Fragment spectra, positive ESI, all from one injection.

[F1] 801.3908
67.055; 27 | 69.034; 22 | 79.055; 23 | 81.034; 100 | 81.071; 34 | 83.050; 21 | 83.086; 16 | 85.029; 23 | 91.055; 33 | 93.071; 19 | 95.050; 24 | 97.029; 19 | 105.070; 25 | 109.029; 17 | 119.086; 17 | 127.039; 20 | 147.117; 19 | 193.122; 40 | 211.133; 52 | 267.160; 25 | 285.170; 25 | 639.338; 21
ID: Ion formula probably C39H61O17+. (p = 0.81). Energy setting: 27.5.
Peak assignments: 67.055 = C5H7+ | 69.034 = C4H5O+ | 79.055 = C6H7+ | 81.034 = C5H5O+ | 81.071 = C6H9+ | 83.050 = C5H7O+ | 83.086 = C6H11+ | 85.029 = C4H5O2+ | 91.055 = C7H7+ | 93.071 = C7H9+ | 95.050 = C6H7O+ | 97.029 = C5H5O2+ | 105.070 = C8H9+ | 109.029 = C6H5O2+ | 119.086 = C9H11+ | 127.039 = C6H7O3+ | 147.117 = C11H15+ | 193.122 = C12H17O2+ | 211.133 = C12H19O3+ | 267.160 = C15H23O4+ | 285.170 = C15H25O5+ | 639.338 = C33H51O12+

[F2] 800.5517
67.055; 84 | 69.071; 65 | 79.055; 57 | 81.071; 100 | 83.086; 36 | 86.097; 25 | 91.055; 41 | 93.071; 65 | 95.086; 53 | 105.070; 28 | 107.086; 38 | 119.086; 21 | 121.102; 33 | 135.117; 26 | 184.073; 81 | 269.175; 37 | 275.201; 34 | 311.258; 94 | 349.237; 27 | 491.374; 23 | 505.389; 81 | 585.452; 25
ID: Fragments with one fitting formula: 135.117 C10H15+, 121.102 C9H13+, 119.086 C9H11+, 107.086 C8H11+, 105.070 C8H9+, 95.086 C7H11+, 93.071 C7H9+, 91.055 C7H7+, 86.097 C5H12N+, 83.086 C6H11+, 81.071 C6H9+, 79.055 C6H7+. Energy setting: 27.5.

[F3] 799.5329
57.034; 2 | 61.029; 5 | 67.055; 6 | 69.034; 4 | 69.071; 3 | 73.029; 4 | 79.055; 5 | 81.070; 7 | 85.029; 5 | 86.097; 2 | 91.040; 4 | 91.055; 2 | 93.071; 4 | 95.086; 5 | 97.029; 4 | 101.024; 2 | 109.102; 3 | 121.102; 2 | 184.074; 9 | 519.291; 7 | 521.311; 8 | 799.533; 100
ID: Fragments with one fitting formula: 121.102 C9H13+, 109.102 C8H13+, 101.024 C4H5O3+, 97.029 C5H5O2+, 95.086 C7H11+, 93.071 C7H9+, 91.055 C7H7+, 91.040 C3H7O3+, 86.097 C5H12N+, 85.029 C4H5O2+, 81.070 C6H9+, 69.034 C4H5O+. Energy setting: 27.5.

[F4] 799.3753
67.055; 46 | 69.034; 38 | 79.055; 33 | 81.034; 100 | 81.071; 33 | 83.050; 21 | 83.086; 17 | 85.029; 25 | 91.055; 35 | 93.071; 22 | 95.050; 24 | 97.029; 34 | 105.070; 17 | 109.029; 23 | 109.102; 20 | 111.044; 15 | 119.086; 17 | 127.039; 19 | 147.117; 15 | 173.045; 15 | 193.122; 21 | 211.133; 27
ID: Fragments with one fitting formula: 147.117 C11H15+, 127.039 C6H7O3+, 119.086 C9H11+, 111.044 C6H7O2+, 109.102 C8H13+, 109.029 C6H5O2+, 105.070 C8H9+, 97.029 C5H5O2+, 95.050 C6H7O+, 93.071 C7H9+, 91.055 C7H7+, 85.029 C4H5O2+, 83.086 C6H11+, 83.050 C5H7O+, 81.071 C6H9+, 81.034 C5H5O+, 79.055 C6H7+. Energy setting: 27.5.

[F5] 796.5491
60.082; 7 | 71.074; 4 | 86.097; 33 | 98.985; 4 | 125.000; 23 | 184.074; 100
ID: C44H79NO9P+; most likely C44H78NO9P as [M+H]+. No structure assigned. (p = 0.81). Energy setting: 27.5.
Peak assignments: 60.082 = C3H10N+ | 86.097 = C5H12N+ | 98.985 = H4O4P+ | 125.000 = C2H6O4P+ | 184.074 = C5H15NO4P+

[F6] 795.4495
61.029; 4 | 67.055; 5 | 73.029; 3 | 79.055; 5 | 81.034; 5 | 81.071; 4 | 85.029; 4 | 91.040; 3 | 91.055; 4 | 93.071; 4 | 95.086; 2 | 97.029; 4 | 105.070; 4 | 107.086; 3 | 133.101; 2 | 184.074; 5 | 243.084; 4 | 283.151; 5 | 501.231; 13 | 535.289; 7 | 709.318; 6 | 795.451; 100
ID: Fragments with one fitting formula: 133.101 C10H13+, 107.086 C8H11+, 105.070 C8H9+, 97.029 C5H5O2+, 95.086 C7H11+, 93.071 C7H9+, 91.055 C7H7+, 91.040 C3H7O3+, 85.029 C4H5O2+, 81.071 C6H9+, 81.034 C5H5O+, 79.055 C6H7+. Energy setting: 27.5.

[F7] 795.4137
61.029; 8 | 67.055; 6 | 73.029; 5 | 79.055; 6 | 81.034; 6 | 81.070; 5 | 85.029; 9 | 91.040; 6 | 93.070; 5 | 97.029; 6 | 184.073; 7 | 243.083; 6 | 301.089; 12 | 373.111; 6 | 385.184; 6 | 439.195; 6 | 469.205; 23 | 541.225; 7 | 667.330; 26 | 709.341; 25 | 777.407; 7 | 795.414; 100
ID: C39H64NaO15+; most likely C39H64O15 as [M+Na]+. No structure assigned. (p = 0.76). Energy setting: 27.5.
Peak assignments: 61.029 = C2H5O2+ | 67.055 = C5H7+ | 73.029 = C3H5O2+ | 79.055 = C6H7+ | 81.034 = C5H5O+ | 81.070 = C6H9+ | 85.029 = C4H5O2+ | 91.040 = C3H7O3+ | 93.070 = C7H9+ | 97.029 = C5H5O2+ | 184.073 = C9H12O4+• | 301.089 = C11H18NaO8+ | 373.111 = C14H22NaO10+ | 385.184 = C17H30NaO8+ | 439.195 = C20H32NaO9+ | 469.205 = C21H34NaO10+ | 541.225 = C24H38NaO12+ | 667.330 = C32H52NaO13+ | 709.341 = C34H54NaO14+ | 777.407 = C39H62NaO14+ | 795.414 = precursor

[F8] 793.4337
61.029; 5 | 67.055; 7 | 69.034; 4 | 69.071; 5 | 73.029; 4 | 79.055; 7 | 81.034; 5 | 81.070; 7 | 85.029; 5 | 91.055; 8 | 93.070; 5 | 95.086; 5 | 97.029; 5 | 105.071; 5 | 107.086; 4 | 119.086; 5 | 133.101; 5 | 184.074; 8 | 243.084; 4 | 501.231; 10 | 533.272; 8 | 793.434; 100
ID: Fragments with one fitting formula: 133.101 C10H13+, 119.086 C9H11+, 107.086 C8H11+, 105.071 C8H9+, 97.029 C5H5O2+, 95.086 C7H11+, 93.070 C7H9+, 91.055 C7H7+, 85.029 C4H5O2+, 81.070 C6H9+, 81.034 C5H5O+, 79.055 C6H7+, 73.029 C3H5O2+. Energy setting: 27.5.

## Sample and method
Species named by the depositors: Nyssa sinensis
Instrument: Q Exactive
Project: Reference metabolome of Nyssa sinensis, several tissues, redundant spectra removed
